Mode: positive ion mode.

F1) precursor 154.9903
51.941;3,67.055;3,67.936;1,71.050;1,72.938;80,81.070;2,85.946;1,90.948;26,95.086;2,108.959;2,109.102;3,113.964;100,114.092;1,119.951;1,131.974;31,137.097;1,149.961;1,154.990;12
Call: Likely inorganic or metal-containing ion. (p = 0.80). RT 4.6 min.

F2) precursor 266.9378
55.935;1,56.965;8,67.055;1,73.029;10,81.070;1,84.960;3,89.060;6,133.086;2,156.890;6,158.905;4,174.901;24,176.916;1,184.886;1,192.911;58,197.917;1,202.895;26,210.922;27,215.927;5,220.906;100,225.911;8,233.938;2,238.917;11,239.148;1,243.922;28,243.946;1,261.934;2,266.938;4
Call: Likely inorganic or metal-containing ion. (p = 0.80). RT 4.6 min.

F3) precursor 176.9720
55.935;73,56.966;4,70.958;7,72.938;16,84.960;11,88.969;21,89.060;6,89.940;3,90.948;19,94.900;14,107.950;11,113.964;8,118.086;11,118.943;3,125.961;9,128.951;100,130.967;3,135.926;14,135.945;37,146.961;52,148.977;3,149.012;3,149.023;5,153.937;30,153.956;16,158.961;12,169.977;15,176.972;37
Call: Likely inorganic or metal-containing ion. (p = 0.80). RT 4.6 min.

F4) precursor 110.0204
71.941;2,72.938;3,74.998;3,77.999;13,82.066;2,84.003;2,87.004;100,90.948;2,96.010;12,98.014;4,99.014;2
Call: Probably not a sample metabolite as such: magnesium adduct ion, MgC2H4N3O+. A better scan would help confirm this. (p = 0.90). RT 4.6 min.

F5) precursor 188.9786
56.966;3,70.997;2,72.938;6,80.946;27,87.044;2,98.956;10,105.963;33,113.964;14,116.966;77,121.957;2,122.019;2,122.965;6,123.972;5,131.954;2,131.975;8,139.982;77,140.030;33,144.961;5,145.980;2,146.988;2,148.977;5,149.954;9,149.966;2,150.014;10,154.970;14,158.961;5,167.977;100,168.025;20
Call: Likely inorganic or metal-containing ion. (p = 0.80). RT 4.6 min.

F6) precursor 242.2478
55.055;2 [C4H7+],56.050;2 [C3H6N+],57.034;1,57.071;11 [C4H9+],60.045;6 [C2H6NO+],67.055;2 [C5H7+],69.071;4 [C5H9+],71.050;1,71.086;6 [C5H11+],72.045;1,74.061;21 [C3H8NO+],81.070;4 [C6H9+],85.102;2 [C6H13+],93.070;1,95.086;5 [C7H11+],97.065;1,99.081;1 [C6H11O+],109.102;2 [C8H13+],113.096;1,161.133;1,183.174;5 [C12H23O+],200.238;4 [C13H30N+],200.973;1,200.993;3,214.216;35 [C13H28NO+],218.983;1,219.003;3,242.248;100 [precursor]
Call: Likely formula C15H31NO ([M+H]+, ion C15H32NO+). (p = 0.88). RT 4.5 min.

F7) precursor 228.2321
55.935;4,57.071;11 [C4H9+],60.045;29 [C2H6NO+],71.086;5 [C5H11+],72.938;1,74.061;1,74.953;1,85.102;1 [C6H13+],90.948;2,105.935;2,113.964;1,116.952;1,118.943;1,118.968;1,119.975;1,123.945;1,128.951;3,135.945;1,146.961;1,163.940;6,163.963;1,181.951;2,186.956;4,204.967;1,228.232;100 [precursor]
Call: Likely formula C14H29NO ([M+H]+, ion C14H30NO+). A better scan would help confirm this. (p = 0.89). RT 4.6 min.
Structure candidates for C14H29NO [M+H]+, most likely first: N-dodecylacetamide, CCCCCCCCCCCCNC(C)=O (43%); not listed (57%)

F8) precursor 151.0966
67.055;5 [C5H7+],68.936;5,68.943;12,68.953;5,68.983;5,70.967;2,79.055;2,81.070;5,82.014;6,86.993;8,89.060;100 [C4H9O2+ (*CCOCCO)],93.070;7,95.050;4,95.086;7,100.025;21,105.004;13,105.070;8,107.071;3,107.086;4,109.065;4,110.009;5,118.035;6,118.943;2,123.081;11,128.019;35,130.086;2,146.030;7,151.097;6 [precursor]
Call: Likely Triethylene glycol, OCCOCCOCCO (C6H14O4, [M+H]+). (p = 0.78). RT 4.5 min.
Structure candidates for C6H14O4 [M+H]+, most likely first: Triethylene glycol, OCCOCCOCCO (78%); not listed (22%)

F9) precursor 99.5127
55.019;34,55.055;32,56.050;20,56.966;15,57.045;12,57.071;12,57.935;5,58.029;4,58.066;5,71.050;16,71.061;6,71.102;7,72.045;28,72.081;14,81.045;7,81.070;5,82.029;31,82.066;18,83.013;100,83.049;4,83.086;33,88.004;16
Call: No formula scored well. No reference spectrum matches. RT 4.5 min.

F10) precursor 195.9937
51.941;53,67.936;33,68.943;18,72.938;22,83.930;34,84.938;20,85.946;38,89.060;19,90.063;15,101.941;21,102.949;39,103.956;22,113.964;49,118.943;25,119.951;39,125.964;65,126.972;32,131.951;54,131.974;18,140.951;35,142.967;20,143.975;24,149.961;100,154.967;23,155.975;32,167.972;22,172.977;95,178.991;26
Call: Likely inorganic or metal-containing ion. (p = 0.80). RT 4.5 min.

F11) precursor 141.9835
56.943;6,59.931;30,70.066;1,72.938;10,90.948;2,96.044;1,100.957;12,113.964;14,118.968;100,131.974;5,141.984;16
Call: Likely inorganic or metal-containing ion. (p = 0.80). RT 4.6 min.

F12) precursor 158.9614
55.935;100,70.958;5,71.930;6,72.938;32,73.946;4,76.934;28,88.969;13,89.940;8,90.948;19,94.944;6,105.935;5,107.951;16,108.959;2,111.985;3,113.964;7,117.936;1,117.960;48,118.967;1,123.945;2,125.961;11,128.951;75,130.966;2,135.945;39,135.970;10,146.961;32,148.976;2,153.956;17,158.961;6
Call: Likely inorganic or metal-containing ion. (p = 0.80). RT 4.6 min.

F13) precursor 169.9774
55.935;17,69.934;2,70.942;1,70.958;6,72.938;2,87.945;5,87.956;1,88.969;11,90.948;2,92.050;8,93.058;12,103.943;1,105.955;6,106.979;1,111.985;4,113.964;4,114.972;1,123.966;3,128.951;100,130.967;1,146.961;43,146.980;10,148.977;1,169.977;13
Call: Likely inorganic or metal-containing ion. (p = 0.80). RT 4.6 min.

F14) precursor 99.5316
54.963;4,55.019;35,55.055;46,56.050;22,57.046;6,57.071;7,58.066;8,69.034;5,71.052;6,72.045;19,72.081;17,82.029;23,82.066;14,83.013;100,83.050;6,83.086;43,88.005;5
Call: No formula scored well. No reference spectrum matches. RT 4.5 min.

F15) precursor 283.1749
55.055;19 [C4H7+],57.071;16 [C4H9+],67.055;16 [C5H7+],69.071;12 [C5H9+],71.086;6 [C5H11+],72.938;15,79.055;5 [C6H7+],81.070;8 [C6H9+],83.086;6 [C6H11+],85.102;5 [C6H13+],89.060;100 [C4H9O2+],93.070;6 [C7H9+],95.086;9 [C7H11+],97.101;7 [C7H13+],107.086;9 [C8H11+],113.964;7,121.101;8 [C9H13+],133.086;48 [C6H13O3+],177.112;9 [C8H17O4+],206.869;5,208.883;63,213.888;8,226.895;7,231.899;25,236.879;19,241.883;26,259.895;34,265.252;5
Call: Likely Hexaethylene glycol, OCCOCCOCCOCCOCCOCCO or a close isomer (C12H26O7, [M+H]+). Class: Organooxygen compounds. (p = 0.87). RT 4.6 min.
Structure candidates for C12H26O7 [M+H]+, most likely first: Hexaethylene glycol, OCCOCCOCCOCCOCCOCCO (40%); not listed (60%)

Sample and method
Mass spectrometer: Q Exactive
Method: polar C18, positive mode, Q Exactive
Run type: blank
Study: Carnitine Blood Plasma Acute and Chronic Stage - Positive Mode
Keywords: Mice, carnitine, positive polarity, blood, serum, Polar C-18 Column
